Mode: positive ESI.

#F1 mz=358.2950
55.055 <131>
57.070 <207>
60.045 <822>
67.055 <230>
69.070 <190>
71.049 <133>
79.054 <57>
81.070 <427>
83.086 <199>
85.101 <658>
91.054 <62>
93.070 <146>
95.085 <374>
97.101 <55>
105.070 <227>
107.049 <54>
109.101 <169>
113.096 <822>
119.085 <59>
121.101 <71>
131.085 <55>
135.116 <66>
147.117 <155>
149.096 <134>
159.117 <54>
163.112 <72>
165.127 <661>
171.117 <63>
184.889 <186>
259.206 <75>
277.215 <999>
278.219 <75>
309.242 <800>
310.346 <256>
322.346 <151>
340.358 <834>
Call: Tentative composition C20H40NO4+. Estimated probability 0.81. It comes off at 5.2 min.
Fragment ions: 309.242 C19H33O3+ (loss of CH7NO) | 277.215 C18H29O2+ (loss of C2H11NO2) | 259.206 C18H27O+ (loss of C2H13NO3) | 171.117 C13H15+ | 165.127 C11H17O+ | 163.112 C11H15O+ | 159.117 C12H15+ | 149.096 C10H13O+ | 147.117 C11H15+ | 135.116 C10H15+ | 131.085 C10H11+ | 121.101 C9H13+ | 119.085 C9H11+ | 113.096 C7H13O+ | 109.101 C8H13+ | 107.049 C7H7O+ | 105.070 C8H9+ | 97.101 C7H13+ | 95.085 C7H11+ | 93.070 C7H9+ | 91.054 C7H7+ | 85.101 C6H13+ | 83.086 C6H11+ | 81.070 C6H9+ | 79.054 C6H7+ | 71.049 C4H7O+ | 69.070 C5H9+ | 67.055 C5H7+ | 57.070 C4H9+ | 55.055 C4H7+

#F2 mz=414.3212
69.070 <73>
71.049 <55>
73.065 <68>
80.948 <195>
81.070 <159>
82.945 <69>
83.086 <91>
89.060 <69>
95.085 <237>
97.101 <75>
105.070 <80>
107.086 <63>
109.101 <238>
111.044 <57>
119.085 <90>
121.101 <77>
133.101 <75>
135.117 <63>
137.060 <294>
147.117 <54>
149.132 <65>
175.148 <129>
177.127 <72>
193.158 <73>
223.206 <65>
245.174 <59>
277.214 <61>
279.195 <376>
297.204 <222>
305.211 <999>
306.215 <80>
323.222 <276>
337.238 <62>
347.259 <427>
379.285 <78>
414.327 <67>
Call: Tentative composition C23H44NO5+. It comes off at 5.1 min.

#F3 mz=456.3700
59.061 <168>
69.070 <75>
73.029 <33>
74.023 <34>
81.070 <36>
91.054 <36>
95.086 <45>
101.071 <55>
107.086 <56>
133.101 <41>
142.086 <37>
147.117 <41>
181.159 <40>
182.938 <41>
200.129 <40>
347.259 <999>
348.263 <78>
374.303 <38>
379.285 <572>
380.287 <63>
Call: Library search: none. Formula: undetermined. Fragments with one fitting formula: 107.086 C8H11+, 101.071 C4H9N2O+, 69.070 C5H9+, 59.061 C2H7N2+. It comes off at 5.1 min.

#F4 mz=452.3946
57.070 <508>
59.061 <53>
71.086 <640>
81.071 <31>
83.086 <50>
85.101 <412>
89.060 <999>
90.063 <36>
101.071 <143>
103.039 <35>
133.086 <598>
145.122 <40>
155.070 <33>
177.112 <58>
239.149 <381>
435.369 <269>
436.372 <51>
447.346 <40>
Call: [M+NH4]+ of C24H50O6; a weak lead is CCCCCCCCCCCCCCOCCOCCOCCOCCOCCO or something close to it. Class: Organooxygen compounds. Estimated probability 0.54. It comes off at 5.1 min.
Fragment ions: 435.369 C24H51O6+ (loss of NH3) | 239.149 C10H23O6+ | 85.101 C6H13+ | 83.086 C6H11+ | 71.086 C5H11+ | 57.070 C4H9+
Possible structures for C24H50O6 [M+NH4]+ (probability): 0.54 CCCCCCCCCCCCCCOCCOCCOCCOCCOCCO | 0.46 none of these

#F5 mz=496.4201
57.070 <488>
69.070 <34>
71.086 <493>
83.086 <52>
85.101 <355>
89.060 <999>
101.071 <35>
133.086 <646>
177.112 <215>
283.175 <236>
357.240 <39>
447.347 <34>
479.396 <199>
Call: [M+NH4]+ of C26H54O7; a weak lead is 3,6,9,12,15,18-Hexaoxadotriacontan-1-ol, CCCCCCCCCCCCCCOCCOCCOCCOCCOCCOCCO or something close to it. Class: Organooxygen compounds. Estimated probability 0.58. It comes off at 5.1 min.
Fragment ions: 479.396 C26H55O7+ (loss of NH3) | 283.175 C12H27O7+ | 85.101 C6H13+ | 83.086 C6H11+ | 71.086 C5H11+ | 57.070 C4H9+
Possible structures for C26H54O7 [M+NH4]+ (probability): 0.58 3,6,9,12,15,18-Hexaoxadotriacontan-1-ol, CCCCCCCCCCCCCCOCCOCCOCCOCCOCCOCCO | 0.42 none of these

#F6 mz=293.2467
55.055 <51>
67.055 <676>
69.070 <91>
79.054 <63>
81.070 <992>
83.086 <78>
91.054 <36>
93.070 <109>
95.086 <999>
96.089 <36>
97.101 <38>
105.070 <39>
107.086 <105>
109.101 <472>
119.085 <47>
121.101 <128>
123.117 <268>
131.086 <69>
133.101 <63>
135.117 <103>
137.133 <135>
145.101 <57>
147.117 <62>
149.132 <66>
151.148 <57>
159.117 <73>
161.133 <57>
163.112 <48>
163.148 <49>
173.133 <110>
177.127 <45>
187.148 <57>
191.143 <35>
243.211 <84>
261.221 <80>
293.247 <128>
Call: Tentatively the lipid FA 18:3 methyl ester (C19H32O2, [M+H]+). Estimated probability 0.59. It comes off at 5.0 min.
Fragment ions: 293.247 C19H33O2+ precursor | 261.221 C18H29O+ (loss of CH4O) | 243.211 C18H27+ (loss of CH6O2) | 177.127 C12H17O+ | 163.148 C12H19+ | 163.112 C11H15O+ | 161.133 C12H17+ | 159.117 C12H15+ | 151.148 C11H19+ | 149.132 C11H17+ | 147.117 C11H15+ | 145.101 C11H13+ | 137.133 C10H17+ | 135.117 C10H15+ | 133.101 C10H13+ | 131.086 C10H11+ | 123.117 C9H15+ | 121.101 C9H13+ | 119.085 C9H11+ | 109.101 C8H13+ | 107.086 C8H11+ | 95.086 C7H11+ | 93.070 C7H9+ | 83.086 C6H11+ | 81.070 C6H9+ | 79.054 C6H7+ | 69.070 C5H9+ | 67.055 C5H7+ | 55.055 C4H7+

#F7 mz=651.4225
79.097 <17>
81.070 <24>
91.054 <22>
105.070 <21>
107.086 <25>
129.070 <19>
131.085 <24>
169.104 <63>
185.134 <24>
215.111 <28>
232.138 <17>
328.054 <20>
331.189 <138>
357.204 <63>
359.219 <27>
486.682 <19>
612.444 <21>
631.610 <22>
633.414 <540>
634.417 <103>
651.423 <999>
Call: Tentative composition C38H60NaO7+. Estimated probability 0.58. It comes off at 5.1 min.
Fragment ions: 651.423 C38H60NaO7+ precursor | 633.414 C38H58NaO6+ (loss of H2O) | 359.219 C20H32NaO4+ | 131.085 C10H11+ | 107.086 C8H11+ | 91.054 C7H7+ | 81.070 C6H9+
Possible structures for C38H60O7 [M+Na]+ (probability): 0.14 CC(C)=CCCC(C=CC=C(COCC(O)CO)C1CCC2(C(CCCO)C(=C(C)C=O)CCC2(C)O)C1O)=C1CCCCC1 | 0.05 C=CC=CCCC1CCCC2OC3CC4OC5CC(C)C(CCC=C(C)C(C)=CCO)OC5(C)CC(O)C4OC3(C)CCC2O1 | 0.81 none of these

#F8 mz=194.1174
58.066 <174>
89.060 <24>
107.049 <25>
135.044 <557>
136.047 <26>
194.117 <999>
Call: C11H16NO2+; most likely C11H16NO2 as [M]+. No structure assigned. Estimated probability 0.88. It comes off at 5.1 min.
Fragment ions: 194.117 C11H16NO2+ precursor | 135.044 C8H7O2+ (loss of C3H9N) | 107.049 C7H7O+ (loss of C4H9NO) | 58.066 C3H8N+
Possible structures for C11H16NO2 [M]+ (probability): 0.57 (4-carboxyphenyl)methyl-trimethylazanium, C[N+](C)(C)Cc1ccc(C(=O)O)cc1 | 0.06 (3-carboxyphenyl)methyl-trimethylazanium, C[N+](C)(C)Cc1cccc(C(=O)O)c1 | 0.37 none of these

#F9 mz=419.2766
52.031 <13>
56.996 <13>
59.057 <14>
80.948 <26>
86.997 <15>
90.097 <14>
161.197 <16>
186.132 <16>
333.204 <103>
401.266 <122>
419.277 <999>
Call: Tentative composition C23H40NaO5+. Estimated probability 0.85. It comes off at 5.1 min.
Fragment ions: 419.277 C23H40NaO5+ precursor | 401.266 C23H38NaO4+ (loss of H2O) | 333.204 C18H30NaO4+ (loss of C5H10O) | 56.996 C2HO2+

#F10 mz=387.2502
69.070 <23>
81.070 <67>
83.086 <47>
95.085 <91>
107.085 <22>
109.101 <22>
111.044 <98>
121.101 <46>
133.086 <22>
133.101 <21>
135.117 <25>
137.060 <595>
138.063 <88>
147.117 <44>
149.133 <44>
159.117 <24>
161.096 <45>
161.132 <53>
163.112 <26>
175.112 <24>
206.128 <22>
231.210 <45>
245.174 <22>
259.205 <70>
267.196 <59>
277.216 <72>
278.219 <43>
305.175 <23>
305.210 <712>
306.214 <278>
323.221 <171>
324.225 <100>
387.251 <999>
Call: C22H36NaO4+; most likely C22H36O4 as [M+Na]+. No structure assigned. Estimated probability 0.76. It comes off at 5.1 min.
Fragment ions: 387.251 C22H36NaO4+ precursor | 305.210 C19H29O3+ (loss of C3H7NaO) | 277.216 C18H29O2+ | 267.196 C16H27O3+ | 259.205 C18H27O+ | 231.210 C17H27+ | 161.132 C12H17+ | 161.096 C11H13O+ | 149.133 C11H17+ | 147.117 C11H15+ | 137.060 C8H9O2+ | 121.101 C9H13+ | 111.044 C6H7O2+ | 95.085 C7H11+ | 83.086 C6H11+ | 81.070 C6H9+

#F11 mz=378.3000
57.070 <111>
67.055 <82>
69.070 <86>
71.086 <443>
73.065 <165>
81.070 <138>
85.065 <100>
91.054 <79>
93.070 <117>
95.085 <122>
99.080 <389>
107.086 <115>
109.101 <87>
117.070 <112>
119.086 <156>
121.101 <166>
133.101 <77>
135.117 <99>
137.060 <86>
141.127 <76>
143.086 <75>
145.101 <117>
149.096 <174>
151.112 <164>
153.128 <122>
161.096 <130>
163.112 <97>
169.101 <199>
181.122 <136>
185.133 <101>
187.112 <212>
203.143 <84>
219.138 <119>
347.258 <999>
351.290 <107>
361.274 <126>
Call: Tentative composition C23H40NO3+. This scan alone may not settle the call. Estimated probability 0.80. It comes off at 5.1 min.
Fragment ions: 361.274 C23H37O3+ (loss of NH3) | 351.290 C22H39O3+ (loss of HCN) | 347.258 C22H35O3+ (loss of CH5N) | 219.138 C14H19O2+ | 203.143 C14H19O+ | 187.112 C13H15O+ | 185.133 C14H17+ | 181.122 C11H17O2+ | 169.101 C13H13+ | 163.112 C11H15O+ | 161.096 C11H13O+ | 153.128 C10H17O+ | 151.112 C10H15O+ | 149.096 C10H13O+ | 145.101 C11H13+ | 143.086 C11H11+ | 141.127 C9H17O+ | 137.060 C8H9O2+ | 135.117 C10H15+ | 133.101 C10H13+ | 121.101 C9H13+ | 119.086 C9H11+ | 117.070 C9H9+ | 109.101 C8H13+ | 107.086 C8H11+ | 99.080 C6H11O+ | 95.085 C7H11+ | 93.070 C7H9+ | 91.054 C7H7+ | 85.065 C5H9O+ | 81.070 C6H9+ | 73.065 C4H9O+ | 71.086 C5H11+ | 69.070 C5H9+ | 67.055 C5H7+ | 57.070 C4H9+

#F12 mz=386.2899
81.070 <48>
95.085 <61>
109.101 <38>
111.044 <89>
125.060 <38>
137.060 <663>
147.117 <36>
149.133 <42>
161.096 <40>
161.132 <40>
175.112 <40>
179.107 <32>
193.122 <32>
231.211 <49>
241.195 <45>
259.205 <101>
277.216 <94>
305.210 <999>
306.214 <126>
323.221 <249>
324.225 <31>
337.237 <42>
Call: Tentative composition C21H40NO5+. Estimated probability 0.64. It comes off at 5.1 min.
Fragment ions: 337.237 C20H33O4+ (loss of CH7NO) | 323.221 C19H31O4+ (loss of C2H9NO) | 305.210 C19H29O3+ (loss of C2H11NO2) | 277.216 C18H29O2+ | 259.205 C18H27O+ | 241.195 C18H25+ | 161.132 C12H17+ | 161.096 C11H13O+ | 149.133 C11H17+ | 137.060 C8H9O2+ | 111.044 C6H7O2+ | 95.085 C7H11+ | 81.070 C6H9+
Possible structures for C21H36O5 [M+NH4]+ (probability): 0.15 CCOC1(CCCCCCCCCCCCC(=O)O)OC(=O)C(C)=C1C | 0.09 COC(=O)CCCCCCCCCCCCC1(OC)OC(=O)C(C)=C1C (in silico) | 0.05 CCOC(=O)CCCCCCCCCCCCC1(O)OC(=O)C(C)=C1C | 0.71 none of these

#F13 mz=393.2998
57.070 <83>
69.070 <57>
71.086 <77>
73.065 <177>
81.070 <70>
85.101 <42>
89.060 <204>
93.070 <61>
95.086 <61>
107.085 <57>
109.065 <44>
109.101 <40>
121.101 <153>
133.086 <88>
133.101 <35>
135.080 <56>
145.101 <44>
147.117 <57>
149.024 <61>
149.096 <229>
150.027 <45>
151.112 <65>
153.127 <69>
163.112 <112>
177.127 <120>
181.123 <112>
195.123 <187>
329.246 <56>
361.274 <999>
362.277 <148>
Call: Composition C24H41O4+; not identified further. This scan alone may not settle the call. Estimated probability 0.94. It comes off at 5.2 min.
Fragment ions: 361.274 C23H37O3+ (loss of CH4O) | 329.246 C22H33O2+ (loss of C2H8O2) | 181.123 C11H17O2+ | 177.127 C12H17O+ | 163.112 C11H15O+ | 153.127 C10H17O+ | 151.112 C10H15O+ | 149.096 C10H13O+ | 149.024 C8H5O3+ | 147.117 C11H15+ | 145.101 C11H13+ | 135.080 C9H11O+ | 121.101 C9H13+ | 109.065 C7H9O+ | 107.085 C8H11+ | 95.086 C7H11+ | 93.070 C7H9+ | 85.101 C6H13+ | 81.070 C6H9+ | 73.065 C4H9O+ | 71.086 C5H11+ | 69.070 C5H9+ | 57.070 C4H9+

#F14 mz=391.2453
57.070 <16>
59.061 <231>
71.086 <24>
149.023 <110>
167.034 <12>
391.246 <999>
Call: Composition C23H35O5+; not identified further. This scan alone may not settle the call. It comes off at 5.1 min.

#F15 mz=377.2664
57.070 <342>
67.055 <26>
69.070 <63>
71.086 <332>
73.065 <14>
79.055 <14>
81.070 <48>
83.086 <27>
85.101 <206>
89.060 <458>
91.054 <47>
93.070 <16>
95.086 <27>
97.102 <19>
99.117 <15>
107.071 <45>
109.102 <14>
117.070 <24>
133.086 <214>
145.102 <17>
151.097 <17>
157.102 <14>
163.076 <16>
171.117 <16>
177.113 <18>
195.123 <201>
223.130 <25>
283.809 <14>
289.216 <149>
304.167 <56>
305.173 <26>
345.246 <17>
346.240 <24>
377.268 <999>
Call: Tentative composition C23H37O4+. This scan alone may not settle the call. Estimated probability 0.66. It comes off at 5.0 min.
Fragment ions: 377.268 C23H37O4+ precursor | 289.216 C19H29O2+ (loss of C4H8O2) | 117.070 C9H9+ | 107.071 C4H11O3+ | 97.102 C7H13+ | 95.086 C7H11+ | 91.054 C7H7+ | 85.101 C6H13+ | 83.086 C6H11+ | 81.070 C6H9+ | 71.086 C5H11+ | 69.070 C5H9+ | 67.055 C5H7+ | 57.070 C4H9+

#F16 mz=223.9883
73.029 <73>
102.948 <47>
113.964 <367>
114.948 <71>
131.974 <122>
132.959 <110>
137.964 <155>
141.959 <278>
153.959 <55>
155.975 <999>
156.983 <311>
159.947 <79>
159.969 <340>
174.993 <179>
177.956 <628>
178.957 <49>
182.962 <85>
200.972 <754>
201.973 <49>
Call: Likely inorganic or metal-containing ion. Estimated probability 0.80. It comes off at 5.2 min.

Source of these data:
Source given for the study: environmental samples
MS platform: Q Exactive
Preparation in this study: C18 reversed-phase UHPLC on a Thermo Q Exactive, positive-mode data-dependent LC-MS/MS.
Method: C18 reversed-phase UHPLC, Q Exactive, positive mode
Data set: EMP 500 Metabolomics
MassIVE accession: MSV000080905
